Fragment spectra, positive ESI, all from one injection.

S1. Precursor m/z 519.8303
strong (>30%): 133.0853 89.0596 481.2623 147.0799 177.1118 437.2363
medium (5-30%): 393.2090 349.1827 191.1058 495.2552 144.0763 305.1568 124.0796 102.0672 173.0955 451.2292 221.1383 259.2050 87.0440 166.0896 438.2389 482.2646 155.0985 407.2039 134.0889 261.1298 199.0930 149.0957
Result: Low-mass fragments fit 149.0957 C10H13O+, 144.0763 C5H10N3O2+, 89.0596 C4H9O2+, 87.0440 C4H7O2+. Elutes at 371 s.

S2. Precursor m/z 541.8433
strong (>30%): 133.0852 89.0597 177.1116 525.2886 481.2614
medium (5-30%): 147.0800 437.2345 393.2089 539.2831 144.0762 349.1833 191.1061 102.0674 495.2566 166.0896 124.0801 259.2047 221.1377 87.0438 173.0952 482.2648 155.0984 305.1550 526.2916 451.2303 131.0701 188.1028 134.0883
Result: Low-mass fragments fit 144.0762 C5H10N3O2+, 131.0701 C6H11O3+, 89.0597 C4H9O2+, 87.0438 C4H7O2+. Elutes at 372 s.

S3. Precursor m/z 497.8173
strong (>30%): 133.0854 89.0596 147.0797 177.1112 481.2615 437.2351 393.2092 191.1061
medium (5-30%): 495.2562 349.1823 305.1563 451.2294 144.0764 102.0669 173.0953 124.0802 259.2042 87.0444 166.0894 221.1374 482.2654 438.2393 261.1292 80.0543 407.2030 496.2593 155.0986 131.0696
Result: Low-mass fragments fit 144.0764 C5H10N3O2+, 131.0696 C6H11O3+, 89.0596 C4H9O2+, 87.0444 C4H7O2+. Elutes at 372 s.

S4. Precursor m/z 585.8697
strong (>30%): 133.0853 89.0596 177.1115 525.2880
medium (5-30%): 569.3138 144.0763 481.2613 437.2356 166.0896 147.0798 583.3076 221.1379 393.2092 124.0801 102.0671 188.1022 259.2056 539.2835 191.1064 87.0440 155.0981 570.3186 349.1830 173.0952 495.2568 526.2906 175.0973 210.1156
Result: Low-mass fragments fit 144.0763 C5H10N3O2+, 89.0596 C4H9O2+, 87.0440 C4H7O2+. Elutes at 372 s.

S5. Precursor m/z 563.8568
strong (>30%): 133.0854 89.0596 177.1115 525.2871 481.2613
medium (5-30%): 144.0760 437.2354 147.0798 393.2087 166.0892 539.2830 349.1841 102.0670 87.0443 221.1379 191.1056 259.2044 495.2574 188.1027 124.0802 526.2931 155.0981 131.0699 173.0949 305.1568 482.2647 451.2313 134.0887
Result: Low-mass fragments fit 144.0760 C5H10N3O2+, 131.0699 C6H11O3+, 89.0596 C4H9O2+, 87.0443 C4H7O2+. Elutes at 373 s.

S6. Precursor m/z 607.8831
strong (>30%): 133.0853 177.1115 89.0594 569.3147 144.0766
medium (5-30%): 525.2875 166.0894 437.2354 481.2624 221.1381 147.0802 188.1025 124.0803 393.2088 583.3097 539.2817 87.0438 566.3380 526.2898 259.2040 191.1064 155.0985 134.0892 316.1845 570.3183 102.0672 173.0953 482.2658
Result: Low-mass fragments fit 144.0766 C5H10N3O2+, 89.0594 C4H9O2+, 87.0438 C4H7O2+. Elutes at 374 s.

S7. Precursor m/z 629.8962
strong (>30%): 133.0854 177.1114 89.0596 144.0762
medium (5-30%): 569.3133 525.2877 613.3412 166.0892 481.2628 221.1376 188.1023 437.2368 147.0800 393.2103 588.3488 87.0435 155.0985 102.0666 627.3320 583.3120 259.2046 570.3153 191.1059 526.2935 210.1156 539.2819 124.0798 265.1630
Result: Low-mass fragments fit 144.0762 C5H10N3O2+, 89.0596 C4H9O2+, 87.0435 C4H7O2+. Elutes at 374 s.

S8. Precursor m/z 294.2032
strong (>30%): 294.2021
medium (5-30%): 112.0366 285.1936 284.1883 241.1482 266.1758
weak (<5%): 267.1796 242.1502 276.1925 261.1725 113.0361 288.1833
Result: [M+Na]+ of C15H29NO3; probably N-Dodecanoyl-N-methylglycine, CCCCCCCCCCCC(=O)N(C)CC(=O)O or a near isomer. Elutes at 377 s.

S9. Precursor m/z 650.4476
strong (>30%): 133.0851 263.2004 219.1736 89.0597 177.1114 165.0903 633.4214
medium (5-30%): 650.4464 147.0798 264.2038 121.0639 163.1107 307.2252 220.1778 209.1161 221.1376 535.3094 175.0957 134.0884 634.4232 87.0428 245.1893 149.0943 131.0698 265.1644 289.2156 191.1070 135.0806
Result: [M+NH4]+ of C33H60O11; a weak lead is CCCCCCCCOc1ccc(COCCOCCOCCOCCOCCOCCOCCOCCOCCO)cc1 or something close to it. Elutes at 385 s.
Peak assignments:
- 87.0428 = C4H7O2+
- 89.0597 = C4H9O2+
- 121.0639 = C8H9O+
- 131.0698 = C6H11O3+
- 135.0806 = C9H11O+
- 147.0798 = C10H11O+
- 163.1107 = C11H15O+
- 165.0903 = C10H13O2+
- 175.0957 = C8H15O4+
- 177.1114 = C8H17O4+
- 191.1070 = C12H15O2+
- 209.1161 = C12H17O3+
- 219.1736 = C15H23O+
- 221.1376 = C10H21O5+
- 245.1893 = C17H25O+
- 263.2004 = C17H27O2+
- 265.1644 = C12H25O6+
- 289.2156 = C19H29O2+
- 307.2252 = C19H31O3+
- 535.3094 = C26H47O11+
- 633.4214 = C33H61O11+ (NH3 lost)
- 650.4464 = precursor

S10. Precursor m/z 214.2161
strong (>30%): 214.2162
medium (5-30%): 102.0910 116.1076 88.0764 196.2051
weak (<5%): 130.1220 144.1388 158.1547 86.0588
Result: C13H28NO+; most likely C13H27NO as [M+H]+. No structure assigned. A better scan would help confirm this. Elutes at 386 s.
Peak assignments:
- 102.0910 = C5H12NO+
- 116.1076 = C6H14NO+ (C7H14 lost)
- 130.1220 = C7H16NO+ (C6H12 lost)
- 144.1388 = C8H18NO+ (C5H10 lost)
- 196.2051 = C13H26N+ (H2O lost)
- 214.2162 = precursor
Possible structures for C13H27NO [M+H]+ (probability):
- N-heptylhexanamide, CCCCCCCNC(=O)CCCCC, p=32%
- N-(5-methylhexyl)hexanamide, CCCCCC(=O)NCCCCC(C)C, p=6%
- N-methyldodecanamide, CCCCCCCCCCCC(=O)NC, p=5%
- none of these, p=57%

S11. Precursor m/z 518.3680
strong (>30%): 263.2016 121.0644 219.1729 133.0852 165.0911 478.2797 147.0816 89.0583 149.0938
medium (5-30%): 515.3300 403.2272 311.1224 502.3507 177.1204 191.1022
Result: Ion formula probably C27H52NO8+. A better scan would help confirm this. Elutes at 390 s.

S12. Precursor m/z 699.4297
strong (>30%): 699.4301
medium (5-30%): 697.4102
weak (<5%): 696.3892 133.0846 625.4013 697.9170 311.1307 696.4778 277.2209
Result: Ion formula probably C35H64NaO12+. Another ion of the same compound would help confirm this. Elutes at 390 s.

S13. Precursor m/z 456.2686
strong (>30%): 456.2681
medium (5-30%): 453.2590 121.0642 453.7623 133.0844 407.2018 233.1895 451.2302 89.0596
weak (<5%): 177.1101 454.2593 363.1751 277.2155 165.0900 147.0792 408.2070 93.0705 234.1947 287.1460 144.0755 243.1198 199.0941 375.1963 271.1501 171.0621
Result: Low-mass fragments fit 121.0642 C8H9O+, 89.0596 C4H9O2+. Elutes at 393 s.

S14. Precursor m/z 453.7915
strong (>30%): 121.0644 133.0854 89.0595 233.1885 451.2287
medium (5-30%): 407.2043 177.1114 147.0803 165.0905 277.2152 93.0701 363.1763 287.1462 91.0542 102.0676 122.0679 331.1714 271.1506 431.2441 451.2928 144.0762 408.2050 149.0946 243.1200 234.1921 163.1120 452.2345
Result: Low-mass fragments fit 144.0762 C5H10N3O2+, 121.0644 C8H9O+, 93.0701 C7H9+, 91.0542 C7H7+, 89.0595 C4H9O2+. Elutes at 393 s.

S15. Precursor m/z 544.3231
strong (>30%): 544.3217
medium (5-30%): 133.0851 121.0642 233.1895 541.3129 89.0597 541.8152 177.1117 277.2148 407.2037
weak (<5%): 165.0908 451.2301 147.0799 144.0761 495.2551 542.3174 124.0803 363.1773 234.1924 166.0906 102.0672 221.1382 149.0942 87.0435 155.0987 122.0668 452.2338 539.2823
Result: Low-mass fragments fit 165.0908 C10H13O2+, 144.0761 C5H10N3O2+, 121.0642 C8H9O+, 89.0597 C4H9O2+, 87.0435 C4H7O2+. Elutes at 393 s.

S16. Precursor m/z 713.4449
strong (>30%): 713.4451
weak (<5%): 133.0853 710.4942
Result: C36H66NaO12+; most likely C36H66O12 as [M+Na]+. No structure assigned. Another ion of the same compound would help confirm this. Elutes at 394 s.

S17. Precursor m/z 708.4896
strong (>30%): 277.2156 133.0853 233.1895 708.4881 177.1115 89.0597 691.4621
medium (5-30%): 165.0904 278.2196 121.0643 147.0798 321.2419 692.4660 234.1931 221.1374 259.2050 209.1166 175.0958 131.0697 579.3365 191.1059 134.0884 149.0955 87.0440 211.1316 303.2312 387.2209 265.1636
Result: [M+NH4]+ of C36H66O12; best candidate, uncertain: Octoxynol-11, CC(C)(C)CC(C)(C)c1ccc(OCCOCCOCCOCCOCCOCCOCCOCCOCCOCCOCCO)cc1. Elutes at 395 s.
Peak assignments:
- 87.0440 = C4H7O2+
- 89.0597 = C4H9O2+
- 121.0643 = C8H9O+
- 131.0697 = C6H11O3+
- 147.0798 = C10H11O+
- 149.0955 = C10H13O+
- 165.0904 = C10H13O2+
- 175.0958 = C8H15O4+
- 177.1115 = C8H17O4+
- 191.1059 = C12H15O2+
- 209.1166 = C12H17O3+
- 211.1316 = C12H19O3+
- 221.1374 = C10H21O5+
- 233.1895 = C16H25O+
- 259.2050 = C18H27O+
- 265.1636 = C12H25O6+
- 277.2156 = C18H29O2+
- 303.2312 = C20H31O2+
- 321.2419 = C20H33O3+
- 387.2209 = C16H35O10+
- 579.3365 = C28H51O12+
- 691.4621 = C36H67O12+ (NH3 lost)
- 708.4881 = precursor
Possible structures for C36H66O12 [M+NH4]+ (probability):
- Octoxynol-11, CC(C)(C)CC(C)(C)c1ccc(OCCOCCOCCOCCOCCOCCOCCOCCOCCOCCOCCO)cc1, p=56%
- CCCCCCCCc1ccc(OCCOCCOCCOCCOCCOCCOCCOCCOCCOCCOCCO)cc1, p=8%
- none of these, p=36%

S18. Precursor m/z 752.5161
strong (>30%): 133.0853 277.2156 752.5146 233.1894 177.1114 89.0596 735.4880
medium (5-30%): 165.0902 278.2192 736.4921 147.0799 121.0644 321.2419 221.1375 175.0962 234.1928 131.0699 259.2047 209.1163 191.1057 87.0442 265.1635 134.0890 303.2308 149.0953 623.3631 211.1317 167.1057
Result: [M+NH4]+ of C38H70O13; a weak lead is CC(C)(C)CC(C)(C)c1ccc(OCCOCCOCCOCCOCCOCCOCCOCCOCCOCCOCCOCCO)cc1 or something close to it. Elutes at 395 s.
Peak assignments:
- 87.0442 = C4H7O2+
- 89.0596 = C4H9O2+
- 121.0644 = C8H9O+
- 131.0699 = C6H11O3+
- 147.0799 = C10H11O+
- 149.0953 = C10H13O+
- 165.0902 = C10H13O2+
- 167.1057 = C10H15O2+
- 175.0962 = C8H15O4+
- 177.1114 = C8H17O4+
- 191.1057 = C12H15O2+
- 209.1163 = C12H17O3+
- 211.1317 = C12H19O3+
- 221.1375 = C10H21O5+
- 233.1894 = C16H25O+
- 259.2047 = C18H27O+
- 265.1635 = C12H25O6+
- 277.2156 = C18H29O2+
- 303.2308 = C20H31O2+
- 321.2419 = C20H33O3+
- 623.3631 = C30H55O13+
- 735.4880 = C38H71O13+ (NH3 lost)
- 752.5146 = precursor
Possible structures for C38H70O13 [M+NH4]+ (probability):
- CC(C)(C)CC(C)(C)c1ccc(OCCOCCOCCOCCOCCOCCOCCOCCOCCOCCOCCOCCO)cc1, p=30%
- CCCCCCCCc1ccc(OCCOCCOCCOCCOCCOCCOCCOCCOCCOCCOCCOCCO)cc1, p=12%
- none of these, p=58%

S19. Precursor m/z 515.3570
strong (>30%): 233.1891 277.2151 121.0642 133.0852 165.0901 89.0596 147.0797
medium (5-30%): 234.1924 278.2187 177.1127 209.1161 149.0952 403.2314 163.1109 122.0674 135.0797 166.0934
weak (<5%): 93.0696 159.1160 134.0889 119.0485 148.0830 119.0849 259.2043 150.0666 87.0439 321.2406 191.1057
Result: [M+H]+ of C28H50O8; best candidate, uncertain: CC(C)(C)CC(C)(C)c1ccc(OCCOCCOCCOCCOCCOCCOCCO)cc1. Elutes at 397 s.
Peak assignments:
- 93.0696 = C7H9+
- 121.0642 = C8H9O+
- 135.0797 = C9H11O+
- 147.0797 = C10H11O+
- 149.0952 = C10H13O+
- 163.1109 = C11H15O+
- 165.0901 = C10H13O2+
- 209.1161 = C12H17O3+
- 233.1891 = C16H25O+
- 277.2151 = C18H29O2+
- 403.2314 = C20H35O8+
Possible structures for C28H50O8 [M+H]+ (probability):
- CC(C)(C)CC(C)(C)c1ccc(OCCOCCOCCOCCOCCOCCOCCO)cc1, p=65%
- CCCCCCCCc1ccc(OCCOCCOCCOCCOCCOCCOCCO)cc1, p=3%
- none of these, p=32%

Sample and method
Source: Homo sapiens
Mass spectrometer: maXis
Preparation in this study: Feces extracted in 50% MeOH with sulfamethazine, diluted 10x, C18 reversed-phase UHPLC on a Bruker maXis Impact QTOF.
Method: C18 RP-UHPLC, Bruker maXis Impact
Extract: 50% methanol
Material: feces
Treatment: with buffer
Clinical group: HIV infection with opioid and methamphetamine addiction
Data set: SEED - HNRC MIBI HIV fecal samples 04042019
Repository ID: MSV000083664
